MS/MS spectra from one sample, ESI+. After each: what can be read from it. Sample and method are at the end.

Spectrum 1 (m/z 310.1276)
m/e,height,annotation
120.0809,999,C8H10N+
292.1171,669,C15H18NO5+ (H2O lost)
166.0862,485,C9H12NO2+
264.1231,485,C14H18NO4+ (CH2O2 lost)
136.0761,438,C8H10NO+
310.1278,436,C15H20NO6+ (precursor)
70.0654,390,C4H8N+
213.1237,390,
132.0810,378,C9H10N+
182.0812,371,C9H12NO3+
247.1073,320,
84.0446,294,C4H6NO+
86.0965,271,C5H12N+
97.0284,249,C5H5O2+
178.0865,236,C10H12NO2+
165.0549,217,C9H9O3+
84.0809,207,C5H10N+
246.1120,181,C14H16NO3+ (CH2O2 + H2O lost)
85.0285,172,C4H5O2+
72.0810,170,C4H10N+
91.0542,170,C7H7+
244.0967,156,C14H14NO3+ (CH6O3 lost)
ID: Best ion formula, uncertain: C15H20NO6+. Estimated probability 0.80. Elutes at 32 s.

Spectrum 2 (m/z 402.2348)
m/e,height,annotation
86.0965,999,C5H12N+
72.0811,849,C4H10N+
70.0654,452,C4H8N+
172.0718,441,C6H10N3O3+
159.0919,193,C10H11N2+
229.1551,155,C11H21N2O3+
110.0714,149,C5H8N3+
245.0924,122,
271.1404,121,C11H19N4O4+
159.0764,115,C6H11N2O3+
247.9094,95,
201.1961,88,C11H25N2O+
127.0505,86,C5H7N2O2+
335.8212,85,
199.0043,84,
116.0710,80,C5H10NO2+
285.0302,76,
314.8347,76,
155.0453,76,C6H7N2O3+
342.3587,72,
114.1258,64,
81.8891,61,
ID: Likely formula C17H31N5O6 ([M+H]+, ion C17H32N5O6+). A better scan would help confirm this. Estimated probability 0.93. Elutes at 131 s.

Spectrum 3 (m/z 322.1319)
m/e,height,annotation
130.0653,999,C9H8N+
258.1156,342,C12H20NO3S+ (CH2O2 + H2O lost)
240.1049,292,C12H18NO2S+ (CH6O4 lost)
259.0998,238,C12H19O4S+ (CH5NO2 lost)
322.1319,197,C13H24NO6S+ (precursor)
120.0809,169,C8H10N+
212.1104,165,C11H18NOS+
211.1056,140,
173.1172,128,C9H17O3+
146.0603,114,C9H8NO+
195.0843,107,C11H15OS+
137.0962,94,C9H13O+
139.0389,94,C7H7O3+
286.1108,91,C13H20NO4S+ (2 H2O lost)
213.0942,89,C11H17O2S+
97.0107,86,C5H5S+
241.1090,84,
259.1194,78,
313.7926,76,
109.1011,74,C8H13+
159.0918,68,
240.8130,63,
ID: Likely formula C13H23NO6S ([M+H]+, ion C13H24NO6S+). Likely class: Carboxylic acids and derivatives. A better scan would help confirm this. Estimated probability 0.90. Elutes at 158 s.

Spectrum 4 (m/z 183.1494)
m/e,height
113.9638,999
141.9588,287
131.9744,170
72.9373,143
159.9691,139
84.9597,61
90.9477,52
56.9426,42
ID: Reads as inorganic or metal-containing ion. Estimated probability 0.80. Elutes at 74 s.

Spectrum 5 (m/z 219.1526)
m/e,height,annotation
117.0369,999,C5H9OS+ from *C(=O)CCCSC
219.1525,476,C10H23N2OS+ (precursor)
86.0964,220,C5H12N+ from *CCCCCN
154.1227,143,C9H16NO+ (CH7NS lost)
171.1491,124,C9H19N2O+ (CH4S lost)
89.0419,74,C4H9S+ from *CCCSC
86.0601,69,C4H8NO+
118.0403,60,
90.9766,43,
ID: Likely N-(5-aminopentyl)-4-methylsulfanylbutanamide, CSCCCC(=O)NCCCCCN (C10H22N2OS, [M+H]+). Estimated probability 0.71. Elutes at 55 s.
Chance of each structure for C10H22N2OS [M+H]+: N-(5-aminopentyl)-4-methylsulfanylbutanamide, CSCCCC(=O)NCCCCCN: 0.71; not listed: 0.29

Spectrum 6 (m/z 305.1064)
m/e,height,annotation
122.0714,999,C6H8N3+
123.0792,890,C6H9N3+•
305.1069,485,C14H17N4O2S+ (precursor)
90.9765,453,
86.0966,340,C5H12N+
145.0974,334,C6H13N2O2+
277.0269,310,
144.0810,277,C10H10N+
111.1169,246,
173.0925,238,
72.0811,221,C4H10N+
132.1021,205,
132.0810,201,C9H10N+
253.8803,186,
188.0159,180,C10H6NOS+
157.1335,160,
130.0654,160,C9H8N+
74.0602,156,C3H8NO+
220.0057,152,
100.0757,141,C5H10NO+
131.0733,139,C9H9N+•
123.0749,135,
ID: Ion formula C14H17N4O2S+; adduct and structure open. A better scan would help confirm this. Estimated probability 0.93. Elutes at 62 s.
Chance of each structure for C14H17N4O2S [M]+: Cc1ncc(C[n+]2csc(CCOC=C=O)c2C)c(N)n1 (in silico): 0.07; CC(=O)Nc1nc(C)ncc1C[n+]1csc(CC=O)c1C (in silico): 0.07; not listed: 0.86

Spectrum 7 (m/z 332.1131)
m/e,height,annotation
197.0189,999,
269.0805,544,C16H13O4+ (CH5NO2 lost)
286.1074,309,C16H16NO4+ (CH2O2 lost)
187.1445,264,
223.0753,203,C15H11O2+
315.0856,131,C17H15O6+ (NH3 lost)
225.0912,103,C15H13O2+
86.0965,100,C5H12N+
332.1119,91,C17H18NO6+ (precursor)
240.1018,89,C15H14NO2+ (C2H4O4 lost)
286.9513,71,
131.0189,66,
308.8995,63,
171.9932,56,
56.9575,45,
ID: Ion formula C17H18NO6+; adduct and structure open. A better scan would help confirm this. Estimated probability 0.91. Elutes at 111 s.

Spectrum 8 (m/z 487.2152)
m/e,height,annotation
70.0654,999,C4H8N+
215.1389,464,C10H19N2O3+
86.0965,216,C5H12N+
84.0808,168,C5H10N+
487.2148,144,C22H32N4NaO7+ (precursor)
120.0809,131,C8H10N+
129.1023,131,C6H13N2O+
159.0918,128,C10H11N2+
185.0422,120,C6H10NaO5+
170.0597,97,C11H8NO+
216.1424,75,
90.9766,63,
72.0810,63,C4H10N+
334.1235,55,
426.0226,51,
71.0687,48,
250.1500,48,
378.4582,47,
ID: Best ion formula, uncertain: C22H32N4NaO7+. This ion alone may not settle the call. Estimated probability 0.69. Elutes at 170 s.

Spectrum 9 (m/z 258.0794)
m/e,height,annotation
126.0221,999,C2H8NO3S+
86.0965,743,C5H12N+
105.0699,659,C8H9+
241.1912,213,
202.0175,169,C7H8NO4S+ (C4H8 lost)
103.1230,158,
216.9509,103,
97.0285,95,C5H5O2+
85.0285,91,C4H5O2+
224.1656,84,
70.0653,76,C4H8N+
234.9616,70,
91.8919,58,
193.8144,56,
216.9394,55,
106.0739,53,
156.0775,53,
141.0170,53,
133.0655,53,C9H9O+
87.9120,52,
84.9599,45,
63.0631,43,
ID: Likely formula C11H15NO4S ([M+H]+, ion C11H16NO4S+). Estimated probability 0.75. Elutes at 140 s.
Chance of each structure for C11H15NO4S [M+H]+: O=C(CCc1ccccc1)NCCS(=O)(=O)O (in silico): 0.06; Cc1ccc(CC(=O)NCCS(=O)(=O)O)cc1 (in silico): 0.05; Cc1cccc(CC(=O)NCCS(=O)(=O)O)c1 (in silico): 0.04; not listed: 0.85

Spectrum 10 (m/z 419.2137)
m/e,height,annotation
86.0964,999,C5H12N+
187.0711,210,C7H11N2O4+
173.0557,148,C6H9N2O4+
159.0764,145,C6H11N2O3+
70.0654,127,C4H8N+
145.0612,95,C5H9N2O3+
288.0824,89,C10H14N3O7+
80.9105,82,
233.1500,78,C10H21N2O4+
369.2050,78,
282.2870,76,
112.0107,75,
206.9827,75,
118.1133,75,
138.0287,74,
101.1162,72,
300.1553,71,C13H22N3O5+
68.0124,70,C3H2NO+
88.0433,67,
70.0116,60,
85.0001,58,
ID: Best ion formula, uncertain: C17H31N4O8+. Estimated probability 0.55. Elutes at 47 s.

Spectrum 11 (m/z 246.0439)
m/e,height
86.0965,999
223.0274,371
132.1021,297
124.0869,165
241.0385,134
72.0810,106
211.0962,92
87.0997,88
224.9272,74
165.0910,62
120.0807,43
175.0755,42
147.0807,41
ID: Fragments with one fitting formula: 72.0810 C4H10N+. Formula: undetermined. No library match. Elutes at 150 s.

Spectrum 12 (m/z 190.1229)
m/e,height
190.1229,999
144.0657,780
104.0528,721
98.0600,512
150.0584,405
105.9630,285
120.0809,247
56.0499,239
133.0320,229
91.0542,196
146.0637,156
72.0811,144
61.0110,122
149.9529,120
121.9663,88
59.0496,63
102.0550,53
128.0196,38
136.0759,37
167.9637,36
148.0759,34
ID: Best ion formula, uncertain: C12H16NO+. This ion alone may not settle the call. Much of the strong signal is not assigned to this ion. Elutes at 71 s.

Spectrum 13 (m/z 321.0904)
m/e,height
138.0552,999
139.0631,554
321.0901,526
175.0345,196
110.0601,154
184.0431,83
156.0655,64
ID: Ranked ion formulas (unconfirmed): C15H17N2O4S+ 0.83; C9H18N2NaO9+ 0.13. If right, neutral C15H16N2O4S, [M+H]+. Assuming C15H17N2O4S+: fragments: 184.0431 C8H10NO2S+, 156.0655 C7H10NO3+, 138.0552 C7H8NO2+, 110.0601 C6H8NO+. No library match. Elutes at 86 s.

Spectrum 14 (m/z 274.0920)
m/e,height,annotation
130.0501,999,C5H8NO3+
97.0284,761,C5H5O2+
159.1491,666,
86.0964,616,C5H12N+
230.1386,607,
238.0708,536,C11H12NO5+ (2 H2O lost)
84.0808,528,C5H10N+
125.0711,518,
258.1333,431,
213.1598,377,
174.9915,357,
140.1072,355,C8H14NO+
84.0444,260,C4H6NO+
257.1858,252,
129.1024,227,
116.0707,215,C5H10NO2+
192.0657,204,C10H10NO3+ (CH6O4 lost)
132.1021,200,
226.0710,182,C10H12NO5+ (CH4O2 lost)
256.0814,180,C11H14NO6+ (H2O lost)
142.0500,177,C6H8NO3+
88.0393,176,C3H6NO2+
ID: Best ion formula, uncertain: C11H16NO7+. Estimated probability 0.74. Elutes at 21 s.

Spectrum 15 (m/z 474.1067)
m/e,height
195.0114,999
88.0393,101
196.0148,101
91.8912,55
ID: Fragments with one fitting formula: 88.0393 C3H6NO2+. Ranked ion formulas (unconfirmed): C23H25ClN3O2S2+ 0.20. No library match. Elutes at 102 s.

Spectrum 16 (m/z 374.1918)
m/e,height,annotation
118.0863,999,C5H12NO2+
147.0766,762,C5H11N2O3+
129.1024,615,C6H13N2O+
130.0501,479,C5H8NO3+
257.1130,465,C11H17N2O5+
86.0965,419,C5H12N+
125.0711,323,C6H9N2O+
84.0808,295,C5H10N+
201.1238,293,C9H17N2O3+
101.0598,269,C5H9O2+
226.1186,191,C10H16N3O3+
84.0445,178,C4H6NO+
133.0610,168,C4H9N2O3+
72.0810,155,C4H10N+
116.0706,140,C5H10NO2+
70.0654,139,C4H8N+
200.1396,100,C9H18N3O2+
156.0770,95,C6H10N3O2+
183.1127,89,C9H15N2O2+
215.1384,88,C10H19N2O3+
209.0923,82,C10H13N2O3+
260.1964,77,C12H26N3O3+
ID: Best ion formula, uncertain: C16H28N3O7+. Estimated probability 0.73. Elutes at 24 s.

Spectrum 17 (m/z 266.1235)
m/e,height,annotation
136.0621,999,
248.1127,977,C10H18NO6+ (H2O lost)
230.1022,243,C10H16NO5+ (2 H2O lost)
116.0707,175,C5H10NO2+
150.0775,175,
86.0965,167,C5H12N+
98.0600,148,C5H8NO+
266.1234,147,C10H20NO7+ (precursor)
182.0815,119,C9H12NO3+ (CH8O4 lost)
249.1162,115,
86.0601,103,C4H8NO+
87.0441,83,C4H7O2+
84.0809,77,C5H10N+
97.0284,75,C5H5O2+
70.0654,63,C4H8N+
104.0706,60,C4H10NO2+
194.0816,52,C10H12NO3+ (H8O4 lost)
72.0810,51,C4H10N+
122.0714,50,
212.0918,46,C10H14NO4+ (3 H2O lost)
131.1182,44,
130.0865,44,C6H12NO2+
ID: Likely formula C10H19NO7 ([M+H]+, ion C10H20NO7+). Estimated probability 0.82. Elutes at 18 s.
Chance of each structure for C10H19NO7 [M+H]+: 1-[(3-carboxypropyl)amino]-1-deoxy-fructofuranose, O=C(O)CCCNCC1(O)OC(CO)C(O)C1O: 0.18; O=C(O)CCCNCC1(O)OCC(O)C(O)C1O: 0.07; O=CC(NCCCC(=O)O)C(O)C(O)C(O)CO (in silico): 0.04; O=C(O)CCCNC1C(O)OC(CO)C(O)C1O: 0.04; not listed: 0.67

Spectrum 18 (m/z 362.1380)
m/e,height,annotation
116.0707,999,C5H10NO2+
171.0766,388,C7H11N2O3+
70.0654,274,C4H8N+
219.0795,263,C8H15N2O3S+
86.0966,188,C5H12N+
90.9767,151,
151.0390,114,C8H7O3+
247.1294,82,C10H19N2O5+
185.0560,78,C7H9N2O4+
110.0715,69,C5H8N3+
148.0609,66,C5H10NO4+
201.1235,64,C9H17N2O3+
56.0500,62,C3H6N+
91.8909,59,
338.9766,55,
287.9122,54,
300.9344,54,
319.3372,54,
338.9565,52,
319.9327,49,
92.0739,48,
352.7797,48,
ID: Likely formula C14H23N3O6S ([M+H]+, ion C14H24N3O6S+). Estimated probability 0.73. Elutes at 62 s.
Chance of each structure for C14H23N3O6S [M+H]+: Asp-Met-Pro, CSCCC(NC(=O)C(N)CC(=O)O)C(=O)N1CCCC1C(=O)O: 0.13; not listed: 0.87

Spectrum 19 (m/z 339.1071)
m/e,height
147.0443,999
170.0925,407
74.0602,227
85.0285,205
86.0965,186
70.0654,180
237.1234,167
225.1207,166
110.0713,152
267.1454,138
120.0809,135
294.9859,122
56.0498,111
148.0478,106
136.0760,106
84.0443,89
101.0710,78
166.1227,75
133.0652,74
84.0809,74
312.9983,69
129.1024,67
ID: Fragments with one fitting formula: 170.0925 C7H12N3O2+, 136.0760 C8H10NO+, 129.1024 C6H13N2O+, 120.0809 C8H10N+, 110.0713 C5H8N3+, 101.0710 C4H9N2O+, 86.0965 C5H12N+, 85.0285 C4H5O2+, 84.0809 C5H10N+, 84.0443 C4H6NO+, 74.0602 C3H8NO+, 70.0654 C4H8N+, 56.0498 C3H6N+. Often a marker: 110.0713 (histidine immonium), 86.0965 (leucine or isoleucine immonium), 70.0654 (proline immonium); isomers are possible. Formula: undetermined. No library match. Elutes at 149 s.

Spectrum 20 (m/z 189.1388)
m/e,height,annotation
130.0653,999,C9H8N+ (C3H9N lost)
60.0812,734,C3H10N+
105.9630,551,
121.9662,297,
149.9528,234,
137.0599,122,
131.0688,115,
166.9811,111,
173.0810,84,
59.0495,75,
167.9634,65,
103.9556,53,
144.9825,53,
167.9772,41,
ID: Likely formula C12H16N2 ([M+H]+, ion C12H17N2+). Estimated probability 0.84. Elutes at 89 s.

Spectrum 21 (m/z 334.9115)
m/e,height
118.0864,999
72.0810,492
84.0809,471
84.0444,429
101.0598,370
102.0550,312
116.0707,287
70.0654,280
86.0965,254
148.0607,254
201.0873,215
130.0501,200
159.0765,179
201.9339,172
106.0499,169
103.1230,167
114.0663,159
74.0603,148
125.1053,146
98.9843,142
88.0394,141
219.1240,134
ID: Reads as inorganic or metal-containing ion. A better scan would help confirm this. Estimated probability 0.78. Elutes at 14 s.

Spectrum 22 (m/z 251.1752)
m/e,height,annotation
86.0965,999,C5H12N+
251.1754,900,C14H23N2O2+ (precursor)
107.0492,247,C7H7O+
234.1493,233,C14H20NO2+ (NH3 lost)
205.9951,152,
103.1230,120,C5H15N2+
72.0810,96,C4H10N+
147.0441,95,
138.0527,90,
87.0997,58,
241.2423,48,
87.0440,47,C4H7O2+
235.1518,45,
137.0603,45,C8H9O2+
149.0600,44,C9H9O2+
ID: Likely formula C14H22N2O2 ([M+H]+, ion C14H23N2O2+). Estimated probability 0.87. Elutes at 60 s.
Chance of each structure for C14H22N2O2 [M+H]+: NCCCCCNC(=O)CCc1ccc(O)cc1 (in silico): 0.22; not listed: 0.78

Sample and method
Organism: Homo sapiens
Instrument: Q Exactive
Preparation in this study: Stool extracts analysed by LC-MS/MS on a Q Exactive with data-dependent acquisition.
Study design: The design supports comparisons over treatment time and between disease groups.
Clinical group: Crohn's disease
Time: week 1
Material: feces
Study: Untargeted Metabolomics Samples UCSD
Tags: untargeted metabolomics, LCMS
